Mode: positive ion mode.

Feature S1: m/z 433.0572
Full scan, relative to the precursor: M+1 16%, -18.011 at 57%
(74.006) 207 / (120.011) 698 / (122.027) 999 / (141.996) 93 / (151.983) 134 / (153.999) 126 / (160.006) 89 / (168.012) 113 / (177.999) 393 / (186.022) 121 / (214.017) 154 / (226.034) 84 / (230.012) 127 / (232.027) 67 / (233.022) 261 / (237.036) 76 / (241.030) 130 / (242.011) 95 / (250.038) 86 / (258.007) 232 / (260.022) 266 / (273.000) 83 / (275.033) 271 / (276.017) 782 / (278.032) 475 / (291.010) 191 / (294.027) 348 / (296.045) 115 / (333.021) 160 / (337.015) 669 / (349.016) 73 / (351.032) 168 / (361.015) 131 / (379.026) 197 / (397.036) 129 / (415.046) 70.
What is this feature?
Precursor loses 3 H2O to 379.026. Formula candidates: C14H18N4O8PS+ (100% of fragment height). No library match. tR 1.7 min. Energy setting: 30.

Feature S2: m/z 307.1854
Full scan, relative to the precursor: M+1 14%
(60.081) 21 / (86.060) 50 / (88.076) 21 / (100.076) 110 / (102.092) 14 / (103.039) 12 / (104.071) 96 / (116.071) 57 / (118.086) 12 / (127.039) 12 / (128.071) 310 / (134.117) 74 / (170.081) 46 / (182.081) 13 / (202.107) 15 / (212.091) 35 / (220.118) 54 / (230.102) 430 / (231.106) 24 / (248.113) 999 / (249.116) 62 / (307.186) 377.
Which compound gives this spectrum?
Precursor loses C3H9N to 248.113. Formula candidates: C13H27N2O6+ (84% of fragment height). If right, neutral C13H26N2O6, [M+H]+. Under C13H27N2O6+: fragments: 248.113 C10H18NO6+, 230.102 C10H16NO5+, 220.118 C9H18NO5+, 134.117 C6H16NO2+, 128.071 C6H10NO2+, 116.071 C5H10NO2+, 104.071 C4H10NO2+, 100.076 C5H10NO+, 86.060 C4H8NO+. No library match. tR 1.7 min. Energy setting: 30.

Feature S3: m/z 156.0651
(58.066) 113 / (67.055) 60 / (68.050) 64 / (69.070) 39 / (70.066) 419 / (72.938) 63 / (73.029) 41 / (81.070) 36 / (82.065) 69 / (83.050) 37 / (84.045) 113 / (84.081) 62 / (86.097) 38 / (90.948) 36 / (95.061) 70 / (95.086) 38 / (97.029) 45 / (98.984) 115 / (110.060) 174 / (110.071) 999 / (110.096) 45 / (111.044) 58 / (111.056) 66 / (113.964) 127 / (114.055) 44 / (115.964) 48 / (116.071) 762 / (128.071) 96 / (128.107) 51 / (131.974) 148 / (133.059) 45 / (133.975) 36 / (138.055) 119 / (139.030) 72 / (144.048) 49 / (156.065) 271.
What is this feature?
Composition C7H10NO3+; not identified further. Estimated probability 0.99. The spectrum may be mixed. tR 1.7 min. Energy setting: 30.
Chance of each structure for C7H9NO3 [M+H]+: allomethadione, C=CCN1C(=O)OC(C)C1=O (21%); CN(C=O)C=C1CCOC1=O (in silico) (3%); none of these (76%)
Peaks: 58.066: C3H8N+; 67.055: C5H7+; 68.050: C4H6N+; 70.066: C4H8N+; 73.029: C3H5O2+; 82.065: C5H8N+; 84.045: C4H6NO+; 84.081: C5H10N+; 97.029: C5H5O2+; 110.060: C6H8NO+; 111.044: C6H7O2+; 114.055: C5H8NO2+; 128.071: C6H10NO2+; 138.055: C7H8NO2+; 156.065: precursor

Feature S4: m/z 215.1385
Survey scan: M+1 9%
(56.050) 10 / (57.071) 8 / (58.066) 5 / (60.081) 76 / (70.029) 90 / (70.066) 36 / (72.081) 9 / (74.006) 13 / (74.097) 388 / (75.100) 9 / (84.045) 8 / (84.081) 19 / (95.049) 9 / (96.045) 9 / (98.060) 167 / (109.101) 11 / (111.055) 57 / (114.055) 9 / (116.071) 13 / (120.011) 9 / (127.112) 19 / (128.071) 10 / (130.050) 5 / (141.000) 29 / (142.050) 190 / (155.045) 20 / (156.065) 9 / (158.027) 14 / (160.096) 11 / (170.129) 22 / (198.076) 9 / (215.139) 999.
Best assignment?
Ion formula probably C10H19N2O3+. Estimated probability 0.78. tR 1.7 min. Energy setting: 30.
Peaks: 60.081: C3H10N+; 70.029: C3H4NO+; 70.066: C4H8N+; 74.097: C4H12N+; 84.081: C5H10N+; 98.060: C5H8NO+; 111.055: C5H7N2O+; 127.112: C8H15O+; 142.050: C6H8NO3+; 215.139: precursor

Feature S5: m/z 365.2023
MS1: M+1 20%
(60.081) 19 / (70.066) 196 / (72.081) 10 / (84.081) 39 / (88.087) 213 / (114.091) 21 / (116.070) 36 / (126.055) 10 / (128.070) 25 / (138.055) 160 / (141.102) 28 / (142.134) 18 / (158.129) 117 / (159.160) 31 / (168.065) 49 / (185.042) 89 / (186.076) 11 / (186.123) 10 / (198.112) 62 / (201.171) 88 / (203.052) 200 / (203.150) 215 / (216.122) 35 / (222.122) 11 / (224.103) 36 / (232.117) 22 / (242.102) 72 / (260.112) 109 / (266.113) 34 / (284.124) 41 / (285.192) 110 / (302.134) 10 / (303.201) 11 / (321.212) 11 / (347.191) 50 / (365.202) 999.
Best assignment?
Precursor loses C6H10O5 to 203.150. Small ions: 159.160 C7H19N4+, 158.129 C7H16N3O+, 142.134 C7H16N3+, 138.055 C7H8NO2+, 116.070 C5H10NO2+, 114.091 C6H12NO+, 88.087 C3H10N3+, 84.081 C5H10N+, 70.066 C4H8N+, 60.081 C3H10N+. Possible markers: 84.081 (lysine or pipecolate immonium), 70.066 (proline immonium). No formula scored well. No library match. tR 1.7 min. Energy setting: 30.

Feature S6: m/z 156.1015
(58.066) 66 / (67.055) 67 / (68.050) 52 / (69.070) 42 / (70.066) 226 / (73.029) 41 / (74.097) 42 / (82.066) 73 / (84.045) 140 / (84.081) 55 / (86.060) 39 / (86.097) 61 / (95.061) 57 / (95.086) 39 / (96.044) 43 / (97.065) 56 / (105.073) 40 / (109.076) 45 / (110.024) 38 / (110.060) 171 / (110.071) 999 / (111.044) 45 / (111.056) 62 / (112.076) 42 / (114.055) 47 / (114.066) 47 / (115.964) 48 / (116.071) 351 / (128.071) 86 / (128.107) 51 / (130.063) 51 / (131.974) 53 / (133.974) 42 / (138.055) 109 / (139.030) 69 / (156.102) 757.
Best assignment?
Ion formula probably C8H14NO2+. The spectrum may be mixed. tR 1.7 min. Energy setting: 30.

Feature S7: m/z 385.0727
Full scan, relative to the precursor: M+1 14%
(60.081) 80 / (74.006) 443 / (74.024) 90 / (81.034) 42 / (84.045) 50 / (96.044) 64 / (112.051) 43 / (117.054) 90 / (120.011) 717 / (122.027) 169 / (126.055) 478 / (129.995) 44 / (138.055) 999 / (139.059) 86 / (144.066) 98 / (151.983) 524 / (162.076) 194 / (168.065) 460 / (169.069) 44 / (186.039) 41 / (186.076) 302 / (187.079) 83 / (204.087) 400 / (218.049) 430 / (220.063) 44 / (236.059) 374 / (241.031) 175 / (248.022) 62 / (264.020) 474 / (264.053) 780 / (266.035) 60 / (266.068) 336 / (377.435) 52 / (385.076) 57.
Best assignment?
Likely formula C12H20N2O8S2 ([M+H]+, ion C12H21N2O8S2+). Class: Carboxylic acids and derivatives. Estimated probability 0.84. tR 1.7 min. Energy setting: 30.
Peaks: 60.081: C3H10N+; 74.006: C2H4NS+; 74.024: C2H4NO2+; 81.034: C5H5O+; 84.045: C4H6NO+; 96.044: C5H6NO+; 117.054: C5H9O3+; 120.011: C3H6NO2S+; 122.027: C3H8NO2S+; 126.055: C6H8NO2+; 129.995: C4H4NO2S+; 138.055: C7H8NO2+; 144.066: C6H10NO3+; 162.076: C6H12NO4+; 168.065: C8H10NO3+; 186.039: C7H8NO5+; 186.076: C8H12NO4+; 204.087: C8H14NO5+; 218.049: C8H12NO4S+; 220.063: C8H14NO4S+; 236.059: C8H14NO5S+; 241.031: C6H13N2O4S2+; 264.020: C11H8N2O4S+•; 385.076: precursor

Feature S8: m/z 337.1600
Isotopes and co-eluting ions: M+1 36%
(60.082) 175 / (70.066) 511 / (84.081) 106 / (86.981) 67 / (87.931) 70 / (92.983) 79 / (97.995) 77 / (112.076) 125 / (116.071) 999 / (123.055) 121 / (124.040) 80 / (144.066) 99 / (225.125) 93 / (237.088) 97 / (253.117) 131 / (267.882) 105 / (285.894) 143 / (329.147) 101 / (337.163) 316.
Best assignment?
Small ions: 144.066 C6H10NO3+, 124.040 C6H6NO2+, 123.055 C6H7N2O+, 116.071 C5H10NO2+, 112.076 C6H10NO+, 84.081 C5H10N+, 70.066 C4H8N+. Possible markers: 70.066 (proline immonium). No formula scored well. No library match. tR 1.7 min. Energy setting: 30.

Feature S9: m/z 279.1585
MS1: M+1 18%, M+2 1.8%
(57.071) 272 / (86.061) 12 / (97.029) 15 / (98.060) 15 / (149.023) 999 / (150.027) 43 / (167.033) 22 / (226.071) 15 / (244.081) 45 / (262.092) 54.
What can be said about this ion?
[M+H]+ of C16H22O4; a weak lead is Dibutyl phthalate, CCCCOC(=O)c1ccccc1C(=O)OCCCC or something close to it. Class: Benzene and substituted derivatives. Estimated probability 0.55. tR 1.7 min. Energy setting: 30.
Chance of each structure for C16H22O4 [M+H]+: Dibutyl phthalate, CCCCOC(=O)c1ccccc1C(=O)OCCCC (55%); Diisobutyl phthalate, CC(C)COC(=O)c1ccccc1C(=O)OCC(C)C (11%); none of these (34%)
Peaks: 57.071: C4H9+; 149.023: C8H5O3+

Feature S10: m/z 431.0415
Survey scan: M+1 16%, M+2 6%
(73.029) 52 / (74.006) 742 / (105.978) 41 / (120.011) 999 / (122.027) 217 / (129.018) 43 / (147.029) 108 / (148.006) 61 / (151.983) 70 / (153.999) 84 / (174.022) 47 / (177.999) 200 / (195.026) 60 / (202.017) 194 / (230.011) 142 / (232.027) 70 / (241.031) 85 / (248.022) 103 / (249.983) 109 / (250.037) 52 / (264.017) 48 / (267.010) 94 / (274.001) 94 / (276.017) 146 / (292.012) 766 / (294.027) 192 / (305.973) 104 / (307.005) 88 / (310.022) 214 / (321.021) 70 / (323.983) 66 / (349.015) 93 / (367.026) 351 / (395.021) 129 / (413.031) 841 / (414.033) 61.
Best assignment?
Precursor loses H2O to 413.031, 2 H2O to 395.021, CH2O2 + H2O to 367.026. Small ions: 73.029 C3H5O2+. Formula candidates: C12H19N2O11S2+ (100% of fragment height); C14H16N4O8PS+ (100% of fragment height). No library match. tR 1.7 min. Energy setting: 30.

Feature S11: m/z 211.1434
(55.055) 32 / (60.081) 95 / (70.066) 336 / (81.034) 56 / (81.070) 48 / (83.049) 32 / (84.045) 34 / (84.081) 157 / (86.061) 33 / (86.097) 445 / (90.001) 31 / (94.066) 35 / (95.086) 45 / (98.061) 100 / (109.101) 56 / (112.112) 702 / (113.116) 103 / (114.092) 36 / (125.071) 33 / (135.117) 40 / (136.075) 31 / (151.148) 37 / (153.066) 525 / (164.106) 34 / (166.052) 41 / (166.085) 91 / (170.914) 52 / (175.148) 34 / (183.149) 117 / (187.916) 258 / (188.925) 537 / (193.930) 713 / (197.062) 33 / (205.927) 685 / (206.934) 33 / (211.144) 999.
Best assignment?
Ion formula probably C11H19N2O2+. Estimated probability 0.68. The spectrum may be mixed. tR 1.7 min. Energy setting: 30.
Chance of each structure for C11H18N2O2 [M+H]+: Cyclo(proline-leucine), CC(C)CC1NC(=O)C2CCCN2C1=O (10%); none of these (90%)
Peaks: 55.055: C4H7+; 60.081: C3H10N+; 70.066: C4H8N+; 81.034: C5H5O+; 81.070: C6H9+; 83.049: C5H7O+; 84.045: C4H6NO+; 84.081: C5H10N+; 86.061: C4H8NO+; 86.097: C5H12N+; 94.066: C6H8N+; 95.086: C7H11+; 98.061: C5H8NO+; 109.101: C8H13+; 112.112: C7H14N+; 114.092: C6H12NO+; 125.071: C6H9N2O+; 135.117: C10H15+; 136.075: C8H10NO+; 153.066: C7H9N2O2+; 183.149: C10H19N2O+; 211.144: precursor

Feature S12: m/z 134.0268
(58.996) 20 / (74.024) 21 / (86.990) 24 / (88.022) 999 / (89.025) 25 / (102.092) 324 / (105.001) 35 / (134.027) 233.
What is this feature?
Likely Thiazolidine-4-carboxylic acid, O=C(O)C1CSCN1 (C4H7NO2S, [M+H]+). Class: Carboxylic acids and derivatives. Estimated probability 0.82. The spectrum may be mixed. tR 1.7 min. Energy setting: 30.
Chance of each structure for C4H7NO2S [M+H]+: Thiazolidine-4-carboxylic acid, O=C(O)C1CSCN1 (82%); none of these (18%)
Peaks: 88.022: C3H6NS+; 134.027: precursor

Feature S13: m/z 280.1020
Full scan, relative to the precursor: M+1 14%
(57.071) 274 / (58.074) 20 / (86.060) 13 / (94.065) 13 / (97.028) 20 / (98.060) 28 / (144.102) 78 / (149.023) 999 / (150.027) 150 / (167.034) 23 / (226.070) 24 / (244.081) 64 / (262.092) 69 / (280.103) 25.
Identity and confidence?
Ion formula probably C10H18NO8+. Estimated probability 0.51. tR 1.7 min. Energy setting: 30.
Peaks: 57.071: C4H9+; 144.102: C7H14NO2+; 149.023: C8H5O3+; 244.081: C10H14NO6+; 262.092: C10H16NO7+; 280.103: precursor

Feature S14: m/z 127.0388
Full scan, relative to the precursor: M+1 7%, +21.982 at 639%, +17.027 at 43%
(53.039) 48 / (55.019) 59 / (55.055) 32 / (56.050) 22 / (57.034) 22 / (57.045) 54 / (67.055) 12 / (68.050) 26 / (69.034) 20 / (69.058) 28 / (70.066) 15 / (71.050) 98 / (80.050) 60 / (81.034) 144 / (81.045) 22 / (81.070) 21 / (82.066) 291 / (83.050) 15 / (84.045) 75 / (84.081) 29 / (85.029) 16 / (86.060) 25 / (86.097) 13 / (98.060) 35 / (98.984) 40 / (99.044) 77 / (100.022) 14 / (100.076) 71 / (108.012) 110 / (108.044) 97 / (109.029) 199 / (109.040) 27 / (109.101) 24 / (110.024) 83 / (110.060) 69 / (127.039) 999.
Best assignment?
Composition C6H7O3+; not identified further. tR 1.7 min. Energy setting: 30.

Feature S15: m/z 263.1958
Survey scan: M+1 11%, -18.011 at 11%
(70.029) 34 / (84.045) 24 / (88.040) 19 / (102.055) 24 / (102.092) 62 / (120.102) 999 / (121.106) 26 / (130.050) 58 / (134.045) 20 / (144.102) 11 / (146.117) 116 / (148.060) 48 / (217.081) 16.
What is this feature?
Composition C12H27N2O4+; not identified further. A better scan would help confirm this. Estimated probability 0.96. tR 1.7 min. Energy setting: 30.
Peaks: 102.092: C5H12NO+; 120.102: C5H14NO2+; 130.050: C5H8NO3+; 146.117: C7H16NO2+; 148.060: C5H10NO4+

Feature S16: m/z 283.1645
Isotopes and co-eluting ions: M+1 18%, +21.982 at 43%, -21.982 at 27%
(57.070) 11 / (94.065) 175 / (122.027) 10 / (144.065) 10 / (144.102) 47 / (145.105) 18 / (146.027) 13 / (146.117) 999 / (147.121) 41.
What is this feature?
Formula candidates: C14H23N2O4+ (73% of fragment height). If right, neutral C14H22N2O4, [M+H]+. Under C14H23N2O4+: assigned ions: 146.117 C7H16NO2+, 144.102 C7H14NO2+, 94.065 C6H8N+. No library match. tR 1.7 min. Energy setting: 30.

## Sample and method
Organism or sample type: Mus musculus
Mass spectrometer: Thermo Q Exactive Orbitrap
Study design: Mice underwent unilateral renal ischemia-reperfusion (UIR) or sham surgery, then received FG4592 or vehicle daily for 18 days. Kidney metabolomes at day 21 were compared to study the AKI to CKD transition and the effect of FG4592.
Method: positive mode
Material: kidney
Treatment: unilateral ischemia-reperfusion (UIR)
Time: day 21 after surgery
Strain: C57BL/6
Title: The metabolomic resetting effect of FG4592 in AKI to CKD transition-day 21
